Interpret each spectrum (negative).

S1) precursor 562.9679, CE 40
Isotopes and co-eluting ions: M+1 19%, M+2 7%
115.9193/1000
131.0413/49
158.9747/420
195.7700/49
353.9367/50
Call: Reads as inorganic or metal-containing ion. Observed at 0.6 min.

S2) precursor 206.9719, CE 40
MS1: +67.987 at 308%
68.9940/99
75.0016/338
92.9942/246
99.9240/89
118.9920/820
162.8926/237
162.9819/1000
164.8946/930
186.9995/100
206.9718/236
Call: Mass differences fit CO2 to 162.9819. Observed at 0.7 min.

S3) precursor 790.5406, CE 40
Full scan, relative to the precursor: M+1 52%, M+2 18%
78.9574/426
182.0327/97
255.2337/738 (C16H31O2-)
281.2493/115 (C18H33O2-)
283.2437/333 (C21H31-)
327.2339/1000
480.3082/195 (C23H47NO7P-)
480.6983/106
703.6777/176
790.5403/199 (precursor)
Call: Tentative composition C45H77NO8P-. The call may need more than this one scan. Observed at 6.8 min.

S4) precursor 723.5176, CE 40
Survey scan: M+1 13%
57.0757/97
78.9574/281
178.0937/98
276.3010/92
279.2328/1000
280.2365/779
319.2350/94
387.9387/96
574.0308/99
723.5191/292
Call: Ion formula C41H73NO7P-; adduct and structure open. The selected precursor is its M+1 isotope peak. Observed at 7.4 min.

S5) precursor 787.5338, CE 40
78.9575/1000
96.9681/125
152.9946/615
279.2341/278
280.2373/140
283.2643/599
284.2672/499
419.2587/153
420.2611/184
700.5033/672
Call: Ion formula C42H77NO10P-; adduct and structure open. The selected precursor is its M+1 isotope peak. Observed at 7.5 min.

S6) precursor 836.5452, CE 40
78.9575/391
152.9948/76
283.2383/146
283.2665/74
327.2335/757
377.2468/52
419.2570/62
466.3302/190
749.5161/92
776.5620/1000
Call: Ion formula C46H79NO10P-; adduct and structure open. The spectrum may be mixed. Observed at 7.5 min.

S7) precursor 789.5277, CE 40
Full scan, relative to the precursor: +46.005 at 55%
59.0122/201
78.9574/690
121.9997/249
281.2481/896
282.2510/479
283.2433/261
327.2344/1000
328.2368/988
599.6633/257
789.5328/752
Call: Ion formula C45H75NO8P-; adduct and structure open. The selected precursor is its M+1 isotope peak. Observed at 7.7 min.

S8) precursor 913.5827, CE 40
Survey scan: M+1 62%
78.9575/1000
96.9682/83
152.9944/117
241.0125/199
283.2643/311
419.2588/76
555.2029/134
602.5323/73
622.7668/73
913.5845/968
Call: Ion formula C49H86O13P-; adduct and structure open. Observed at 8.4 min.

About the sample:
Organism or sample type: Mus musculus
MS platform: Thermo Q Exactive Plus Orbitrap
Study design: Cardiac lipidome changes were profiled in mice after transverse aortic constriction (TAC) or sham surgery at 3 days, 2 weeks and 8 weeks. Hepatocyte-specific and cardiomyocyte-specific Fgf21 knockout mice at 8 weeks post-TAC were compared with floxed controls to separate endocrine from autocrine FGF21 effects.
Genotype: Fgf21 floxed control (wild type)
Material: heart
Time: 3 days post-surgery
Method: negative ion mode, reversed phase C18
Treatment: transverse aortic constriction
Dataset: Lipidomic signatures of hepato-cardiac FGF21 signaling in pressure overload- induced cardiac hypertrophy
